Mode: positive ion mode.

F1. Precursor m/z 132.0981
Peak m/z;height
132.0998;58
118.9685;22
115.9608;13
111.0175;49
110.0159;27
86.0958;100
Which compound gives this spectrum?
Unknown. It comes off at 553 s.

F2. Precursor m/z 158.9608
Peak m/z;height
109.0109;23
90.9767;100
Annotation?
Likely inorganic or metal-containing ion. A better scan would help confirm this. (p = 0.78). It comes off at 582 s.

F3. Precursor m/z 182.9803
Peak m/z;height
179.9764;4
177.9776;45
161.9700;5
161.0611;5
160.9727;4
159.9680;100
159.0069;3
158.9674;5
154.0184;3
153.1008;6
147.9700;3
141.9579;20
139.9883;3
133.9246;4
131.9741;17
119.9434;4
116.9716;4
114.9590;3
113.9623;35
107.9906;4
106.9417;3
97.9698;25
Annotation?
Likely inorganic or metal-containing ion. (p = 0.80). It comes off at 601 s.

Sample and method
Species: Homo sapiens
Mass spectrometer: maXis
Sample metadata: method: C18 reverse phase, ESI positive, maXis; clinical group: healthy; extract: ethanol-water 1:1; material: facial skin swab
Dataset: Shiseido skin samples
Keywords: skin, beauty products
